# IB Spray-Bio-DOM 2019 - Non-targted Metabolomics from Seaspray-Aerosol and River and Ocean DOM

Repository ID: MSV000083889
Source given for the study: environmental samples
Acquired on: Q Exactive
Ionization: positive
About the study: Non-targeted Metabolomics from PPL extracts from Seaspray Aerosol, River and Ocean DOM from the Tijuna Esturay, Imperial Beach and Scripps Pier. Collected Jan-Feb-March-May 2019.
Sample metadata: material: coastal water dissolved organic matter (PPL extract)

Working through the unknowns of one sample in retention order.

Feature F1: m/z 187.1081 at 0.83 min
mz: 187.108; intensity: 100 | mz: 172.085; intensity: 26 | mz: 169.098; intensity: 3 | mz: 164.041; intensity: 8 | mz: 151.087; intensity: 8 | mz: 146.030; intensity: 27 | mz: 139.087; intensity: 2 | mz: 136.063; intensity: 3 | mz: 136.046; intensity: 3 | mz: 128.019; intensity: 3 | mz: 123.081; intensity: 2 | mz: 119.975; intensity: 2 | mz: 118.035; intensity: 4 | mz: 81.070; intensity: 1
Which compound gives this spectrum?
Composition C8H15N2O3+; not identified further. May be an in-source fragment.

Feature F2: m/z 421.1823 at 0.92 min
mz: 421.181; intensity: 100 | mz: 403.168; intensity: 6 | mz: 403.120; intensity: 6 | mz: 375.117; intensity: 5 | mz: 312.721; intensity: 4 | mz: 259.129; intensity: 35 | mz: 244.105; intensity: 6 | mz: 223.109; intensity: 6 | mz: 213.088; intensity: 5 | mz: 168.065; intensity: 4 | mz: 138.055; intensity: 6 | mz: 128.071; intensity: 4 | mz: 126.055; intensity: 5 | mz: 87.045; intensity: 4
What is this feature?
Precursor loses C6H10O5 to 259.129. Fragments with one fitting formula: 168.065 C8H10NO3+, 138.055 C7H8NO2+, 128.071 C6H10NO2+, 126.055 C6H8NO2+, 87.045 C4H7O2+. Ranked ion formulas (unconfirmed): C17H29N2O10+ 0.40. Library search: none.

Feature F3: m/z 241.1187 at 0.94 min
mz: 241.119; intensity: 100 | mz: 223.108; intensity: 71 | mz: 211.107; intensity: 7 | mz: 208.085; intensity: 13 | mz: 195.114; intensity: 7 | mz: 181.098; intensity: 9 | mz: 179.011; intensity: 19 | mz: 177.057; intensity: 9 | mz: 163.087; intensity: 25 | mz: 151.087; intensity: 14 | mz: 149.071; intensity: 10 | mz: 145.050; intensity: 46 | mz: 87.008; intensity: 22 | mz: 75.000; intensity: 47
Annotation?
Ion formula probably C11H17N2O4+. Confidence 0.89.
Assigned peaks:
  m/z 87.008 C3H3O3+
  m/z 145.050 C6H9O4+ (C5H8N2 lost)
  m/z 149.071 C8H9N2O+ (C3H8O3 lost)
  m/z 151.087 C8H11N2O+ (C3H6O3 lost)
  m/z 163.087 C9H11N2O+ (C2H6O3 lost)
  m/z 181.098 C9H13N2O2+ (C2H4O2 lost)
  m/z 208.085 C10H12N2O3+•
  m/z 211.107 C10H15N2O3+ (CH2O lost)
  m/z 223.108 C11H15N2O3+ (H2O lost)
  m/z 241.119 C11H17N2O4+ precursor

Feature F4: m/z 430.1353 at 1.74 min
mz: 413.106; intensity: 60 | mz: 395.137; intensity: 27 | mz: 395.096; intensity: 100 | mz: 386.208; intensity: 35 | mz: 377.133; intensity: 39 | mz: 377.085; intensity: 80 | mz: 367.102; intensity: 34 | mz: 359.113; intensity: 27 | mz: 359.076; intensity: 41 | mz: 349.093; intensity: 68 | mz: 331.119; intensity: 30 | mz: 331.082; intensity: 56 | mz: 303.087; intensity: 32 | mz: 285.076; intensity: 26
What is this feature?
Composition C18H24NO11+; not identified further.

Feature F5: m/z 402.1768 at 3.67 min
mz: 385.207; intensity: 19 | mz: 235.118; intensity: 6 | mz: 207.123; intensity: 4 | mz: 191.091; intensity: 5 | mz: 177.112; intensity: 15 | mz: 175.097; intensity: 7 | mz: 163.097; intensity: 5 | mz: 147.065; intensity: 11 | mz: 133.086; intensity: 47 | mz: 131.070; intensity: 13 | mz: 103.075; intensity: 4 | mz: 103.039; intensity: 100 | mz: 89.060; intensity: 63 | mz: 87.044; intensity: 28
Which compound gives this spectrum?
Ion formula probably C18H28NO9+. Confidence 0.60.
Assigned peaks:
  m/z 87.044 C4H7O2+
  m/z 89.060 C4H9O2+
  m/z 103.039 C4H7O3+
  m/z 103.075 C5H11O2+
  m/z 131.070 C6H11O3+
  m/z 133.086 C6H13O3+
  m/z 147.065 C6H11O4+
  m/z 163.097 C7H15O4+
  m/z 175.097 C8H15O4+
  m/z 177.112 C8H17O4+
  m/z 191.091 C8H15O5+
  m/z 207.123 C9H19O5+
  m/z 235.118 C10H19O6+

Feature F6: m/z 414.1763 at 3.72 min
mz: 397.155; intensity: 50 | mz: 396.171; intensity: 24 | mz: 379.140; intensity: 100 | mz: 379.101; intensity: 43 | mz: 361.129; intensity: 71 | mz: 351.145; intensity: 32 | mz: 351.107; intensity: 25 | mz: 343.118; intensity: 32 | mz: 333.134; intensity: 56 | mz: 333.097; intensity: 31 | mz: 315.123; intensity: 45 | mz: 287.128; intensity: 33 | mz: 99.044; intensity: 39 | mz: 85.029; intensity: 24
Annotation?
Precursor loses H2O + NH3 to 379.140. Ranked ion formulas (unconfirmed): C19H28NO9+ 0.52. If right, neutral C19H24O9, [M+NH4]+. Under C19H28NO9+: main product ions: 379.140 C19H23O8+, 361.129 C19H21O7+, 351.145 C18H23O7+, 351.107 C17H19O8+, 343.118 C19H19O6+, 333.134 C18H21O6+, 333.097 C17H17O7+, 315.123 C18H19O5+, 287.128 C17H19O4+, 99.044 C5H7O2+, 85.029 C4H5O2+. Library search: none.

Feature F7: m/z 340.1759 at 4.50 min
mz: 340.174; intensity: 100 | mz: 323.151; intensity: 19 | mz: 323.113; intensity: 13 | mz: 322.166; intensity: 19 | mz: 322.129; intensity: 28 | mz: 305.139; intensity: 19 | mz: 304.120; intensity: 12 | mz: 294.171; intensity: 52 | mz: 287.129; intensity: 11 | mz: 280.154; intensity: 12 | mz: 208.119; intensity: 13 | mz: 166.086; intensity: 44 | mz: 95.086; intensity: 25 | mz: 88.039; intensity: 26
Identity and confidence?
C17H26NO6+; most likely C17H25NO6 as [M+H]+. No structure assigned. Confidence 0.84.
Assigned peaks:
  m/z 88.039 C3H6NO2+
  m/z 95.086 C7H11+
  m/z 166.086 C9H12NO2+
  m/z 208.119 C8H18NO5+
  m/z 280.154 C15H22NO4+ (C2H4O2 lost)
  m/z 287.129 C17H19O4+ (2 H2O + NH3 lost)
  m/z 294.171 C16H24NO4+ (CH2O2 lost)
  m/z 305.139 C17H21O5+ (H2O + NH3 lost)
  m/z 340.174 C17H26NO6+ precursor

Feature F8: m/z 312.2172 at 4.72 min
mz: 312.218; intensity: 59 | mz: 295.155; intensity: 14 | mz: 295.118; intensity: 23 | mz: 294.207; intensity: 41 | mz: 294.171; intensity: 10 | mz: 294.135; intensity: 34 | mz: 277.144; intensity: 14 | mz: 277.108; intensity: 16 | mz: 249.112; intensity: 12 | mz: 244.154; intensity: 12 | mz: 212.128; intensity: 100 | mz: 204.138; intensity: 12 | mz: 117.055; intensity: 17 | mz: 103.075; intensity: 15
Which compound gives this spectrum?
Precursor loses H2O to 294.207, C5H8 to 244.154. Fragments with one fitting formula: 117.055 C5H9O3+, 103.075 C5H11O2+. Formula: undetermined. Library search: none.

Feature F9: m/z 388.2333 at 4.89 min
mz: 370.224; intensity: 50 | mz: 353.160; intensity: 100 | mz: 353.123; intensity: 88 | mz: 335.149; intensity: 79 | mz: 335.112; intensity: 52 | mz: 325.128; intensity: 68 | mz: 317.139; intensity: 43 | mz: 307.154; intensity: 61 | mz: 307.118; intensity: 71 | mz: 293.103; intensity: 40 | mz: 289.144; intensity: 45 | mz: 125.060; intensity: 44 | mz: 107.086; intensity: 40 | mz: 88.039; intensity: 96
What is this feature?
Precursor loses H2O to 370.224. Fragments with one fitting formula: 125.060 C7H9O2+, 107.086 C8H11+, 88.039 C3H6NO2+. Formula: undetermined. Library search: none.

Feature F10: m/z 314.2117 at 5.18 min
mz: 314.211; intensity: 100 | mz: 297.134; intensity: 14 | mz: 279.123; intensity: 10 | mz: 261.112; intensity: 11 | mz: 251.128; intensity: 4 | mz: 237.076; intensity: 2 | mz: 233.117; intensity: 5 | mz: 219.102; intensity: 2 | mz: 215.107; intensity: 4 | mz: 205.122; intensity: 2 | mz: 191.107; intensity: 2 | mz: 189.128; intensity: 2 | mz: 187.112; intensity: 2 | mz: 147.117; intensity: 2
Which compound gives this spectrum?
Fragments with one fitting formula: 147.117 C11H15+. Formula: undetermined. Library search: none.

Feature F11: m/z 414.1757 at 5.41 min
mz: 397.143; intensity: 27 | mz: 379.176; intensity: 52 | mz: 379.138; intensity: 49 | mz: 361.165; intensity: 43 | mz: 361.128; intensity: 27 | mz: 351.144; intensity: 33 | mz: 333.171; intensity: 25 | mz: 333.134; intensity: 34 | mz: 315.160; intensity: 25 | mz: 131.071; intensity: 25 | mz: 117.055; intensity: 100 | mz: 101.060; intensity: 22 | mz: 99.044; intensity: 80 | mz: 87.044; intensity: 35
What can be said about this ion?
C19H28NO9+; most likely C19H24O9 as [M+NH4]+. No structure assigned. Confidence 0.90.
Assigned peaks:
  m/z 87.044 C4H7O2+
  m/z 99.044 C5H7O2+
  m/z 101.060 C5H9O2+
  m/z 117.055 C5H9O3+
  m/z 131.071 C6H11O3+
  m/z 333.134 C18H21O6+ (CH7NO3 lost)
  m/z 351.144 C18H23O7+ (CH5NO2 lost)
  m/z 361.128 C19H21O7+ (2 H2O + NH3 lost)
  m/z 379.138 C19H23O8+ (H2O + NH3 lost)

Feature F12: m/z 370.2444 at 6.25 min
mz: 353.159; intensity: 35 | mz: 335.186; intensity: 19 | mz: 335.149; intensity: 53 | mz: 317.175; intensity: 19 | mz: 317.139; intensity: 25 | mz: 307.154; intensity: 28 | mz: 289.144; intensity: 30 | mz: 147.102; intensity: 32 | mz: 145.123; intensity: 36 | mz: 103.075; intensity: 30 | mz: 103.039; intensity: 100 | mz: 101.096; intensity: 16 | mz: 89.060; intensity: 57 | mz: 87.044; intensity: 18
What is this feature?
C16H36NO8+; most likely C16H32O8 as [M+NH4]+. No structure assigned.

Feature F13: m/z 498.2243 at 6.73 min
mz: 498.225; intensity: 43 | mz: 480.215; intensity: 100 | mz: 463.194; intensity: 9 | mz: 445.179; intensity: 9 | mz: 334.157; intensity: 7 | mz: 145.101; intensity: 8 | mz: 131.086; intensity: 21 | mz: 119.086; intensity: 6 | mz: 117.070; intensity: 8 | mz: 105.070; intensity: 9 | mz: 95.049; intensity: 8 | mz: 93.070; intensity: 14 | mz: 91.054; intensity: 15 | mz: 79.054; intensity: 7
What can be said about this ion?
Fragments with one fitting formula: 145.101 C11H13+, 131.086 C10H11+, 119.086 C9H11+, 117.070 C9H9+, 105.070 C8H9+, 95.049 C6H7O+, 93.070 C7H9+, 91.054 C7H7+, 79.054 C6H7+. Formula: undetermined. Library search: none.

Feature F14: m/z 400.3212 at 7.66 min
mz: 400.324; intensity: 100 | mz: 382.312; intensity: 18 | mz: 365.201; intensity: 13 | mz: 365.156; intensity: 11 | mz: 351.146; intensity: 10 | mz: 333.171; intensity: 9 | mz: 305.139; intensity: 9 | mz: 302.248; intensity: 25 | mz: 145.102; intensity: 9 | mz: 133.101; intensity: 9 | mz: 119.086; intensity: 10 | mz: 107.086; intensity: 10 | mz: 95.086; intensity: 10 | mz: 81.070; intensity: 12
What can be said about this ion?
Precursor loses H2O to 382.312. Fragments with one fitting formula: 145.102 C11H13+, 133.101 C10H13+, 119.086 C9H11+, 107.086 C8H11+, 95.086 C7H11+, 81.070 C6H9+. Formula: undetermined. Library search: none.

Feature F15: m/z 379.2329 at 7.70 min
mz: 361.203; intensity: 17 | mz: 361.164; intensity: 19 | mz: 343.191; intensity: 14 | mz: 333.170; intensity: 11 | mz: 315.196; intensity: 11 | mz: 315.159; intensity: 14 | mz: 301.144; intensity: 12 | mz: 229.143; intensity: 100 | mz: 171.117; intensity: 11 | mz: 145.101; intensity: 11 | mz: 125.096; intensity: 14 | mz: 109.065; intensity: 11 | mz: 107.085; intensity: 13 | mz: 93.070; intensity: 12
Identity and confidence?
[M+H]+ of C18H34O8; a weak lead is O=C(O)CCCCCCCCC(=O)OCCOCCOCCOCCO or something close to it. Confidence 0.52.
Assigned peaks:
  m/z 93.070 C7H9+
  m/z 107.085 C8H11+
  m/z 109.065 C7H9O+
  m/z 125.096 C8H13O+
  m/z 145.101 C11H13+
  m/z 171.117 C13H15+
  m/z 229.143 C12H21O4+
Ranked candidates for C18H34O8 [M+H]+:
  0.29 O=C(O)CCCCCCCCC(=O)OCCOCCOCCOCCO
  0.71 something else

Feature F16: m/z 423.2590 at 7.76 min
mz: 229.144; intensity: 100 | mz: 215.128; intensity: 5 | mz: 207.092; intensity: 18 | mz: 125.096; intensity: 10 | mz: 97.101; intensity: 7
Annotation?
Ion formula probably C20H39O9+. Confidence 0.52.
Assigned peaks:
  m/z 97.101 C7H13+
  m/z 125.096 C8H13O+
  m/z 215.128 C11H19O4+
  m/z 229.144 C12H21O4+

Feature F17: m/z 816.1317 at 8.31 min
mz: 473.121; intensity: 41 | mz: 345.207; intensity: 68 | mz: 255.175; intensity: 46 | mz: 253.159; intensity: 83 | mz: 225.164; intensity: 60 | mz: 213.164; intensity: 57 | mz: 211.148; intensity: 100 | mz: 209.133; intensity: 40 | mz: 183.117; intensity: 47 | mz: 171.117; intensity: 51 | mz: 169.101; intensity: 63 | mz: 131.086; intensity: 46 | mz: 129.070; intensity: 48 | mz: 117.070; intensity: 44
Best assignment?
Fragments with one fitting formula: 171.117 C13H15+, 169.101 C13H13+, 131.086 C10H11+, 129.070 C10H9+, 117.070 C9H9+. Formula: undetermined. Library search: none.

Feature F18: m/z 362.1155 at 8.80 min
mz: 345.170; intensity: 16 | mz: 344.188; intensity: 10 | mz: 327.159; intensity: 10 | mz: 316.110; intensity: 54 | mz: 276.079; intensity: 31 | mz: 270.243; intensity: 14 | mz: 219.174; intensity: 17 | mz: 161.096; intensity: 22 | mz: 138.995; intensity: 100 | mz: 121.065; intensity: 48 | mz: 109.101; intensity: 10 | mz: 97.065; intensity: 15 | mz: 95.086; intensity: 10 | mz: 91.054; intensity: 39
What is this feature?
[M+H]+ of C19H20ClNO4; a weak lead is bezafibrate, CC(C)(Oc1ccc(CCNC(=O)c2ccc(Cl)cc2)cc1)C(=O)O or something close to it. This ion alone may not settle the call. Confidence 0.64.
Assigned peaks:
  m/z 91.054 C7H7+
  m/z 95.086 C7H11+
  m/z 97.065 C6H9O+
  m/z 109.101 C8H13+
  m/z 121.065 C8H9O+
  m/z 138.995 C7H4ClO+
  m/z 161.096 C11H13O+
  m/z 276.079 C15H15ClNO2+ (C4H6O2 lost)
  m/z 316.110 C18H19ClNO2+ (CH2O2 lost)

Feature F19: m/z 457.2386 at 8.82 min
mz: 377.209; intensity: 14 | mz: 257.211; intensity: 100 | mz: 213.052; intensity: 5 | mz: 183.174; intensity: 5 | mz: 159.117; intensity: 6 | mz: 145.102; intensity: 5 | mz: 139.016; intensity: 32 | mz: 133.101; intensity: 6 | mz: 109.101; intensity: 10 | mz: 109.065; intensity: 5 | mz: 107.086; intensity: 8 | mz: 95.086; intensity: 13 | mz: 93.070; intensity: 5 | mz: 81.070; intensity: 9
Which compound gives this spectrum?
Fragments with one fitting formula: 159.117 C12H15+, 145.102 C11H13+, 133.101 C10H13+, 109.101 C8H13+, 109.065 C7H9O+, 107.086 C8H11+, 95.086 C7H11+, 93.070 C7H9+, 81.070 C6H9+. Ranked ion formulas (unconfirmed): C25H38NaO4S+ 0.10. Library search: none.

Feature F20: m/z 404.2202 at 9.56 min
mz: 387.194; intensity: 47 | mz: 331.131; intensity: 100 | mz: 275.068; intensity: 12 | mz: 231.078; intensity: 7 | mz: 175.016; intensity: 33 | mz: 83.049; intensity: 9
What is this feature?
Likely metal adduct ion. Confidence 0.57.

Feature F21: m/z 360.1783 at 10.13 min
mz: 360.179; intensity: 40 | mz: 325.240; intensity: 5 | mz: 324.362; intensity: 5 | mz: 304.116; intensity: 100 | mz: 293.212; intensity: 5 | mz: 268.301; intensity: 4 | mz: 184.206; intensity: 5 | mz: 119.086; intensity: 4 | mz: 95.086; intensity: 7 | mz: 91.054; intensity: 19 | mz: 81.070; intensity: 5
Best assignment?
C18H27NNaO5+; most likely C18H27NO5 as [M+Na]+. No structure assigned. This ion alone may not settle the call. Confidence 0.82.
Assigned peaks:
  m/z 81.070 C6H9+
  m/z 91.054 C7H7+
  m/z 95.086 C7H11+
  m/z 119.086 C9H11+
  m/z 304.116 C14H19NNaO5+ (C4H8 lost)
  m/z 360.179 C18H27NNaO5+ precursor

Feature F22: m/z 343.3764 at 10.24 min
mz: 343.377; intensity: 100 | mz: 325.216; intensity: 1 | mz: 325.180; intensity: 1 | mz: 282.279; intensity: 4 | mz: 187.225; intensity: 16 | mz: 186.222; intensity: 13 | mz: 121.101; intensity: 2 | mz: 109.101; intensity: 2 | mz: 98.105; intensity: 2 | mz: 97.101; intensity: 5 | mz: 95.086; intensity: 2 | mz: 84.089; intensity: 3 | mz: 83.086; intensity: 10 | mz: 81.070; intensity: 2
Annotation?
Ion formula probably C22H48NO+. What was isolated is the M+1 isotope of that ion. Confidence 0.83.

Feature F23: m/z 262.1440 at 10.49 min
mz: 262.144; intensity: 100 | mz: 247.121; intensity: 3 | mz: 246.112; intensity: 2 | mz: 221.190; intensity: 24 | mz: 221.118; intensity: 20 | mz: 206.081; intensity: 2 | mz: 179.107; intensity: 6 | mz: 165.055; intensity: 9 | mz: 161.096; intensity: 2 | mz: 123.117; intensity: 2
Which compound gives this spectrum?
Composition C15H20NO3+; not identified further. Confidence 0.99.
Assigned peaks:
  m/z 123.117 C9H15+
  m/z 161.096 C11H13O+
  m/z 165.055 C9H9O3+ (C6H11N lost)
  m/z 179.107 C11H15O2+ (C4H5NO lost)
  m/z 206.081 C11H12NO3+ (C4H8 lost)
  m/z 221.118 C13H17O3+ (C2H3N lost)
  m/z 246.112 C14H16NO3+ (CH4 lost)
  m/z 247.121 C14H17NO3+•
  m/z 262.144 C15H20NO3+ precursor

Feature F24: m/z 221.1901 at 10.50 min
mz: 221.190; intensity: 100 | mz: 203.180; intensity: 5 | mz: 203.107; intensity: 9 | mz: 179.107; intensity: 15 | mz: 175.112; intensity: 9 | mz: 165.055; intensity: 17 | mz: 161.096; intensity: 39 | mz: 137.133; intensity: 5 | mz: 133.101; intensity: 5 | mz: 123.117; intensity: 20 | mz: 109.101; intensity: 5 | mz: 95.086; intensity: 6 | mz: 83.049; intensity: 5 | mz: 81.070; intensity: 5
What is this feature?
C15H25O+; most likely C15H24O as [M+H]+. No structure assigned.

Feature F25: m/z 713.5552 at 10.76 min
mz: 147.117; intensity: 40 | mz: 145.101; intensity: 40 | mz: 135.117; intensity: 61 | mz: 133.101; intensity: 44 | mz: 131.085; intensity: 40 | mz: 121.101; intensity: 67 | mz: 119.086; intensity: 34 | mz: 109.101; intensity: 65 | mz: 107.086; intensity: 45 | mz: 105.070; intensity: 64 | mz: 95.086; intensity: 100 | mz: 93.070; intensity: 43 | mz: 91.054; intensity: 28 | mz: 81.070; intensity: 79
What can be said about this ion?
Fragments with one fitting formula: 147.117 C11H15+, 145.101 C11H13+, 135.117 C10H15+, 133.101 C10H13+, 131.085 C10H11+, 121.101 C9H13+, 119.086 C9H11+, 109.101 C8H13+, 107.086 C8H11+, 105.070 C8H9+, 95.086 C7H11+, 93.070 C7H9+, 91.054 C7H7+, 81.070 C6H9+. Often a marker: 91.054 (benzyl or tropylium); isomers are possible. Ranked ion formulas (unconfirmed): C41H77O9+ 0.39. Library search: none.

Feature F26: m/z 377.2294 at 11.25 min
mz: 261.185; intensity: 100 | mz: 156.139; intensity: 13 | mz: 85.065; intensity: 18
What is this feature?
Fragments with one fitting formula: 156.139 C9H18NO+, 85.065 C5H9O+. Formula: undetermined. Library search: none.

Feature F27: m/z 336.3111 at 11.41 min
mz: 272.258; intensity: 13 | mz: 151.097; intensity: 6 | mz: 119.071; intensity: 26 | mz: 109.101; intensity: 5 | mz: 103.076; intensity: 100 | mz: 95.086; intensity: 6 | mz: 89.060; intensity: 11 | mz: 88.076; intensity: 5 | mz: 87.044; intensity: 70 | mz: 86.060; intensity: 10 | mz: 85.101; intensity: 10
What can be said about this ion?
Ion formula probably C18H42NO4+. Confidence 0.55.
Assigned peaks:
  m/z 85.101 C6H13+
  m/z 87.044 C4H7O2+
  m/z 95.086 C7H11+
  m/z 103.076 C5H11O2+
  m/z 109.101 C8H13+
  m/z 119.071 C5H11O3+
  m/z 151.097 C6H15O4+
  m/z 272.258 C16H34NO2+ (C2H8O2 lost)

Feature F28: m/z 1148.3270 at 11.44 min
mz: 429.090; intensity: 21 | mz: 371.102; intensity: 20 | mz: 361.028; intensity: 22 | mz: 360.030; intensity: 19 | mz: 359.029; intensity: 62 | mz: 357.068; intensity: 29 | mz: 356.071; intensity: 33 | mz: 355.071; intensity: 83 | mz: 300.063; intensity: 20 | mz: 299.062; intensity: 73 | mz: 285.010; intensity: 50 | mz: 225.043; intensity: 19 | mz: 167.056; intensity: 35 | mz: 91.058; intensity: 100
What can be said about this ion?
Likely siloxane background ion. Confidence 0.95.

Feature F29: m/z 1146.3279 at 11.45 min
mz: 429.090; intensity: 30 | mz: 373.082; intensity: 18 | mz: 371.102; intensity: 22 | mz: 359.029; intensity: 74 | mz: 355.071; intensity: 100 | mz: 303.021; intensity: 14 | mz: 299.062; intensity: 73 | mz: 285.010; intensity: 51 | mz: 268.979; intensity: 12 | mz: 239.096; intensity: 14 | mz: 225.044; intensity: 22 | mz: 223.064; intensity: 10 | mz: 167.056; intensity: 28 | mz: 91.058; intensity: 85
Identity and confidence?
Likely siloxane background ion. Confidence 0.95.
